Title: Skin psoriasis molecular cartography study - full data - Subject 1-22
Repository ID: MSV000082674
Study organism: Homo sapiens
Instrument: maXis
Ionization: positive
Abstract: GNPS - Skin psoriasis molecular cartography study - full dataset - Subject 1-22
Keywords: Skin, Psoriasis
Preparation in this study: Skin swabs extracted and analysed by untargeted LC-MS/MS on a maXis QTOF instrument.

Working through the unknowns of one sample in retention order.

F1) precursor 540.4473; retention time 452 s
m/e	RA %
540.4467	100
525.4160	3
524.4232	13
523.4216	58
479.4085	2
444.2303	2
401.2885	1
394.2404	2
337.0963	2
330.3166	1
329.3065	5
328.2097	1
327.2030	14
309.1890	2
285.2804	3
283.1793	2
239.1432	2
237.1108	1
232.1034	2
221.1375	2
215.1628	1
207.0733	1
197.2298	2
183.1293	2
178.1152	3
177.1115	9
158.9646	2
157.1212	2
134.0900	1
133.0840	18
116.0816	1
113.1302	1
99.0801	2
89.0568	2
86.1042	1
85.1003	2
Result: Tentatively CCCCCCCCCCCCCCOCCOCCOCCOCCOCCOCCOCCO or a related isomer (C28H58O8, [M+NH4]+). (p = 0.61).
Assigned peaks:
285.2804 C18H37O2+
327.2030 C14H31O8+
523.4216 C28H59O8+
540.4467 C28H62NO8+ (precursor)
Possible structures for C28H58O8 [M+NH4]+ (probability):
CCCCCCCCCCCCCCOCCOCCOCCOCCOCCOCCOCCO (0.61)
not listed (0.39)

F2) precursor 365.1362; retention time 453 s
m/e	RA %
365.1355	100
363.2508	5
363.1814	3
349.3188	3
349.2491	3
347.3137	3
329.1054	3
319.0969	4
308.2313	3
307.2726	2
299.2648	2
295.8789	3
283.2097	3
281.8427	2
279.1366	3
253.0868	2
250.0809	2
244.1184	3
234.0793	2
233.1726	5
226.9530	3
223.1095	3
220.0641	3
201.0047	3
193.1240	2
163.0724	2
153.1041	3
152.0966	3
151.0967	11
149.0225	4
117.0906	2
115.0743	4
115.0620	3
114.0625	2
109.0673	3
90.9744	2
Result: Neutral losses: C3H2O3 to 279.1366. No confident formula. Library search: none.

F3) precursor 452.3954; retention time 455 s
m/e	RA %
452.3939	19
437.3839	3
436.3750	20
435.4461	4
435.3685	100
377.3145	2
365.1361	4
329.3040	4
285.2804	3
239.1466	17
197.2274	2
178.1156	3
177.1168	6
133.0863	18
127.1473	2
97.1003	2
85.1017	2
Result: Tentatively CCCCCCCCCCCCCCOCCOCCOCCOCCOCCO or a related isomer (C24H50O6, [M+NH4]+). Likely class: Organooxygen compounds. (p = 0.55).
Assigned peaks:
435.3685 C24H51O6+
452.3939 C24H54NO6+ (precursor)
Possible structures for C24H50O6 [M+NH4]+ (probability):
CCCCCCCCCCCCCCOCCOCCOCCOCCOCCO (0.55)
not listed (0.45)

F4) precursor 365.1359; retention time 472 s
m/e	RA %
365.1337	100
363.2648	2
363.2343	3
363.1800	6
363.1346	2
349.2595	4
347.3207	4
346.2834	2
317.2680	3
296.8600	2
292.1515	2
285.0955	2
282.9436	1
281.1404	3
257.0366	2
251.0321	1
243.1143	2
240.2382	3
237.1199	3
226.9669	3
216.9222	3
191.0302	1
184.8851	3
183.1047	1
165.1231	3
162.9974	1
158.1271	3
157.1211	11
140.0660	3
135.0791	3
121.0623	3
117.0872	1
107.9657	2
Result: Ion formula probably C20H22NaO5+.

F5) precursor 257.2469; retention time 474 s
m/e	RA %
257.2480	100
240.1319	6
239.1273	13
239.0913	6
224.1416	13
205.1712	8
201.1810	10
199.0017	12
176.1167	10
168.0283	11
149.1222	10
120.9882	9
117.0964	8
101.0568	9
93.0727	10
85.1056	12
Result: Ion formula probably C16H33O2+.

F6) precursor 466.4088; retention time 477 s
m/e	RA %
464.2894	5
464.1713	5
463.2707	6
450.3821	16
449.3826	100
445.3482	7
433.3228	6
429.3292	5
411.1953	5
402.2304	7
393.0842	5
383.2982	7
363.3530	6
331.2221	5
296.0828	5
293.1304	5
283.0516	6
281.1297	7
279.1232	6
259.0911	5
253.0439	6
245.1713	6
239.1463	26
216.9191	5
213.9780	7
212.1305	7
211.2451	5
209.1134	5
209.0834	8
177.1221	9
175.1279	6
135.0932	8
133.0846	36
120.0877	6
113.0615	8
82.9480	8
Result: Tentatively CCCCCCCCCCCCCCCOCCOCCOCCOCCOCCO or a related isomer (C25H52O6, [M+NH4]+). A better scan would help confirm this. (p = 0.52).
Assigned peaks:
449.3826 C25H53O6+
Possible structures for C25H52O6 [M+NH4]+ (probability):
CCCCCCCCCCCCCCCOCCOCCOCCOCCOCCO (0.52)
not listed (0.48)

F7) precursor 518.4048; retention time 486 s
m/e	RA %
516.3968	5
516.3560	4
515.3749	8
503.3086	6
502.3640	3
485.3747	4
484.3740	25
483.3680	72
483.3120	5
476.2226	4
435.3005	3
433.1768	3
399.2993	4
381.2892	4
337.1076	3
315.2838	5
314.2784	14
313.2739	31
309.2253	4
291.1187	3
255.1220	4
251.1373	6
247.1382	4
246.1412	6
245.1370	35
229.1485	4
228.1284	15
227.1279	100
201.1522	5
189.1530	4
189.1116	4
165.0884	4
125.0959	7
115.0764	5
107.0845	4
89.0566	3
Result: Ion formula probably C28H56NO7+.
Assigned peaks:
107.0845 C8H11+
115.0764 C6H11O2+
125.0959 C8H13O+
227.1279 C12H19O4+
245.1370 C12H21O5+
313.2739 C19H37O3+
483.3680 C28H51O6+

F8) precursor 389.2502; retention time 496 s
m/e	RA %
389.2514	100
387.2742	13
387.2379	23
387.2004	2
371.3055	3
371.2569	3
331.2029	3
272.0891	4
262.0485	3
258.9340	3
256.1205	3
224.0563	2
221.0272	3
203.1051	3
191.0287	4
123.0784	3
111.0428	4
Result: Ion formula probably C18H38NaO7+. Another ion of the same compound would help confirm this.
